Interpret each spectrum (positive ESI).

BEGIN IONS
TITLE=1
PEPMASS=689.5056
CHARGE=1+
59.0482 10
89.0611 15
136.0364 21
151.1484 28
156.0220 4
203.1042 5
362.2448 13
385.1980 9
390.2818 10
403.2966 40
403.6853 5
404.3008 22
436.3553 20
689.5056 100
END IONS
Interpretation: By mass alone: 151.1484 C11H19+, 59.0482 C3H7O+. No formula scored well. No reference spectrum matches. RT 14.6 min.

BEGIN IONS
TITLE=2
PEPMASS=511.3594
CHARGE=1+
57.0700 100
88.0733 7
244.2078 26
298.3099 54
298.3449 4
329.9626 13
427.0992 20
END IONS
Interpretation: Tentative composition C27H52NaO7+. This ion alone may not settle the call. RT 14.6 min.

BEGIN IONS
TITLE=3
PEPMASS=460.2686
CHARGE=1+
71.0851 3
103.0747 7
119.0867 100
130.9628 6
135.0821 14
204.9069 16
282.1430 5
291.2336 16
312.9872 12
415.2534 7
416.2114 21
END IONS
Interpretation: Tentative composition C26H38NO6+. This scan alone may not settle the call. RT 14.6 min.

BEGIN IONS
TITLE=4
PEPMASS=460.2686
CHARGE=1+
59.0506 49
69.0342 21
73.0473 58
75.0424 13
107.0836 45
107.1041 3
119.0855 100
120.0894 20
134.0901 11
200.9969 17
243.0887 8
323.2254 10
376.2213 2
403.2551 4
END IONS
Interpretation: Tentative composition C26H38NO6+. This scan alone may not settle the call. RT 14.6 min.

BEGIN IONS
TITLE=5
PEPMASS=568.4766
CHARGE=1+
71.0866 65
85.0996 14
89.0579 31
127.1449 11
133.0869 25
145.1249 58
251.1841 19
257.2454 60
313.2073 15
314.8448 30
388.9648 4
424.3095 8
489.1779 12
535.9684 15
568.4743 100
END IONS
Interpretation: Ion C30H66NO8+, likely [M+NH4]+ of C30H62O8; structure open. RT 14.6 min.

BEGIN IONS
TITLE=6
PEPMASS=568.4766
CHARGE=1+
57.0699 82 C4H9+
69.0695 93 C5H9+
97.0919 6
137.0962 78 C9H13O+
152.9942 11
285.2154 49
310.2501 16
373.9267 13
392.1931 11
520.9359 100
END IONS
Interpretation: Ion C30H66NO8+, likely [M+NH4]+ of C30H62O8; structure open. This scan alone may not settle the call. RT 14.6 min.
Possible structures for C30H62O8 [M+NH4]+ (probability): CCCCCCCCCCCCCCCCOCCOCCOCCOCCOCCOCCOCCO: 0.33 | CCCCCCCCCCCCOCCOCCOCCOCCOCCOCCOCCOCCCC: 0.04 | CCCCCCCCOCCOCCOCCOCCOCCOCCOCCOCCCCCCCC: 0.03 | other: 0.60

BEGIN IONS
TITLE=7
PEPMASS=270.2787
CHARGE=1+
57.0704 79 C4H9+
69.0702 11 C5H9+
72.0801 31 C4H10N+ loss of C13H26O
84.0798 5 C5H10N+ loss of C12H26O
101.1162 22
111.0788 18
127.0779 8
143.0724 6
159.0636 11
176.9949 11
181.8676 38
201.1249 7
270.2787 100 C17H36NO+ (precursor)
END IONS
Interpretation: Tentative composition C17H36NO+. RT 14.6 min.
Possible structures for C17H35NO [M+H]+ (probability): Capsi-amide, CC(=O)NCCCCCCCCCCCCC(C)C: 0.38 | other: 0.62

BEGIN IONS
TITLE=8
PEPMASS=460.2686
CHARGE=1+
59.0502 10
111.0437 17 C6H7O2+
119.0852 100 C9H11+
120.0880 28
131.1066 9 C7H15O2+
133.0652 24 C9H9O+
134.0888 11
135.0814 14
136.0823 12
159.1376 8 C9H19O2+
195.1176 11 C15H15+
209.1516 24
248.0939 13
279.1210 10 C15H19O5+ loss of C11H19NO
326.9664 14
415.2118 42 C24H31O6+ loss of C2H7N
425.3578 14
444.0081 15
END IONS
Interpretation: Tentative composition C26H38NO6+. This scan alone may not settle the call. RT 14.6 min.

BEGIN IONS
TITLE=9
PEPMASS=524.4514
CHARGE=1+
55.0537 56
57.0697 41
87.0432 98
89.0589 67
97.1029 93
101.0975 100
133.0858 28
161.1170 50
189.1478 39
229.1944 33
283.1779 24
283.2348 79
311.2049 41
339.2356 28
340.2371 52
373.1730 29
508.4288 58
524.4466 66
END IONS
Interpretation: By mass alone: 89.0589 C4H9O2+, 87.0432 C4H7O2+, 57.0697 C4H9+, 55.0537 C4H7+. Commonly read as 89.0589 (polyethylene glycol unit), though other structures fit. No formula scored well. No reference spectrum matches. RT 14.7 min.

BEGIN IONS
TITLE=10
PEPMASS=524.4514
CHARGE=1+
55.0533 5 C4H7+
57.0701 100 C4H9+
69.0702 5 C5H9+
73.0648 11 C4H9O+
74.0514 7
85.1005 12 C6H13+
89.0587 14
90.0643 12
97.0991 14
177.1124 3
336.2279 4
386.9587 4
390.0959 2
END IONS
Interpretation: Ion C28H62NO7+, likely [M+NH4]+ of C28H58O7; structure open. RT 14.7 min.
Possible structures for C28H58O7 [M+NH4]+ (probability): CCCCCCCCCCCCOCCOCCOCCOCCOCCOCCOCCCC: 0.52 | CCCCCCCCCCCCCCCCOCCOCCOCCOCCOCCOCCO: 0.04 | other: 0.44

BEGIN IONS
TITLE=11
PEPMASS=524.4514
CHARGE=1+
57.0699 100 C4H9+
71.0847 12 C5H11+
83.0847 12 C6H11+
85.1005 21 C6H13+
89.0581 10
105.0699 7 C8H9+
283.2586 8
378.8467 6
412.3535 8
474.8369 9
END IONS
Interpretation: Tentative composition C28H62NO7+. RT 14.7 min.
Possible structures for C28H58O7 [M+NH4]+ (probability): CCCCCCCCCCCCOCCOCCOCCOCCOCCOCCOCCCC: 0.52 | CCCCCCCCCCCCCCCCOCCOCCOCCOCCOCCOCCO: 0.04 | other: 0.44

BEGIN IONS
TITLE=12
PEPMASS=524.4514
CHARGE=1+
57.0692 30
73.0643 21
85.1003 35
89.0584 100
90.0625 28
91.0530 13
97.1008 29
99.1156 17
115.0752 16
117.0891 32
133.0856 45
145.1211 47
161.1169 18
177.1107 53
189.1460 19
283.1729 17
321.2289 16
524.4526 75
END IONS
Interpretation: Ion C28H62NO7+, likely [M+NH4]+ of C28H58O7; structure open. RT 14.7 min.

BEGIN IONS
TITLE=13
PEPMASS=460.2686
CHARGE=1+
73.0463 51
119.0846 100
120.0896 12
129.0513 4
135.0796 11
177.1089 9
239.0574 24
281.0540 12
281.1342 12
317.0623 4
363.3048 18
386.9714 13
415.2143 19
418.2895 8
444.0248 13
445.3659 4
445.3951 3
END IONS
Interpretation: Tentative composition C26H38NO6+. This scan alone may not settle the call. RT 14.7 min.

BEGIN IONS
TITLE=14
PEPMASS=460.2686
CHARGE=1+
59.0483 27 C3H7O+
67.0529 17
69.0338 5 C4H5O+
73.0460 4
103.0379 19
107.0864 9
119.0846 100 C9H11+
133.0847 18
135.0851 3
147.0645 6
279.0358 9
304.1667 17 C19H20N4+•
370.9356 6
END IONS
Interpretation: Tentative composition C27H34N5O2+. RT 14.7 min.

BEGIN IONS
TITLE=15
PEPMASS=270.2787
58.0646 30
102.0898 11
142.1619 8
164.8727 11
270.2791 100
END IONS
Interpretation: Tentative composition C17H36NO+. RT 14.7 min.

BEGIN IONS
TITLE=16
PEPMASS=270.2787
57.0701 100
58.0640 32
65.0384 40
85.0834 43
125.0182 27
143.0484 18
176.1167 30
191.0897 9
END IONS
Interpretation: The ion is C17H36NO+. RT 14.7 min.

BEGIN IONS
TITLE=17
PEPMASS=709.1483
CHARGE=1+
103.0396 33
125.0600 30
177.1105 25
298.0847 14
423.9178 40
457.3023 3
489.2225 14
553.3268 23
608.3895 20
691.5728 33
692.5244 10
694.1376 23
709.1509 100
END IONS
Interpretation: By mass alone: 125.0600 C7H9O2+, 103.0396 C4H7O3+. No formula scored well. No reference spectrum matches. RT 14.7 min.

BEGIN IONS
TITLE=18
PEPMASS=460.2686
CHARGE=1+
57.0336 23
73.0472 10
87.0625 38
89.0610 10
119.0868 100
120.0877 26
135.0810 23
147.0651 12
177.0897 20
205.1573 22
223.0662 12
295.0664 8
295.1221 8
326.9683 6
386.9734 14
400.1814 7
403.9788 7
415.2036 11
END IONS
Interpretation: Tentative composition C26H38NO6+. This scan alone may not settle the call. RT 14.7 min.

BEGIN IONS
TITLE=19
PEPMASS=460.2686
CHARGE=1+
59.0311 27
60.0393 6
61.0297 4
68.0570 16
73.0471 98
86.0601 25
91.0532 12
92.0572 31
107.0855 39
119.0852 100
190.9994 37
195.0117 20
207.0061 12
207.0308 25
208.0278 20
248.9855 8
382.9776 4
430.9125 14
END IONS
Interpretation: Tentative composition C26H38NO6+. This scan alone may not settle the call. RT 14.7 min.

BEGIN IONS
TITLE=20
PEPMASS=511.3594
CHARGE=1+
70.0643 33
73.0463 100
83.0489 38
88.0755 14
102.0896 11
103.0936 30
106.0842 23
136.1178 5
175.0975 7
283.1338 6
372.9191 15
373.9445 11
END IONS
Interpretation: By mass alone: 88.0755 C4H10NO+, 70.0643 C4H8N+. Commonly read as 70.0643 (proline immonium), though other structures fit. No formula scored well. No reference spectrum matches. RT 14.7 min.

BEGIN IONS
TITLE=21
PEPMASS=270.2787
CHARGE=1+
84.0808 23 C5H10N+ loss of C12H26O
89.0220 20
89.0479 1
102.0912 13 C5H12NO+ loss of C12H24
227.1469 10
270.2789 100 C17H36NO+ (precursor)
END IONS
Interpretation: Ion C17H36NO+, likely [M+H]+ of C17H35NO; structure open. RT 14.7 min.

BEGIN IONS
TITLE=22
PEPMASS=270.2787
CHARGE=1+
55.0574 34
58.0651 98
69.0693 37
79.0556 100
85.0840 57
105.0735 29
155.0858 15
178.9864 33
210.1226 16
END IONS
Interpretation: The ion is C17H36NO+. This scan alone may not settle the call. RT 14.7 min.

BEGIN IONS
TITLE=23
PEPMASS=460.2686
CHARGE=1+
57.0336 15 C3H5O+
59.0312 33
61.0274 41 C2H5O2+
73.0298 17
73.0470 17
85.0290 14 C4H5O2+
105.0704 12 C8H9+
119.0856 100 C9H11+
121.0917 15
133.0484 21 C5H9O4+
193.0160 48
207.0329 44
209.0291 20
223.0651 25
252.0014 12
281.0499 20
326.9714 12
384.9507 12
END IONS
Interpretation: Tentative composition C26H38NO6+. RT 14.7 min.

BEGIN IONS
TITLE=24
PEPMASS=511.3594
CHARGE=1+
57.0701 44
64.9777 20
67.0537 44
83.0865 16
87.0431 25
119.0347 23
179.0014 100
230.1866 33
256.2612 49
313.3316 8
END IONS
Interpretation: By mass alone: 87.0431 C4H7O2+, 67.0537 C5H7+, 57.0701 C4H9+. No formula scored well. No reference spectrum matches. RT 14.8 min.

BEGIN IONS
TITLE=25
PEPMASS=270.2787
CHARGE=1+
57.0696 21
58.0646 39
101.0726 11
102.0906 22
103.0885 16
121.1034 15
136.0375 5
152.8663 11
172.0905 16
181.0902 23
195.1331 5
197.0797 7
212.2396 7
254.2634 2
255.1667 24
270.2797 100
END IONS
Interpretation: Tentative composition C17H36NO+. RT 14.8 min.

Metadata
Acquired on: 6545 Q-TOF LC/MS
Sample: run type: blank
Study: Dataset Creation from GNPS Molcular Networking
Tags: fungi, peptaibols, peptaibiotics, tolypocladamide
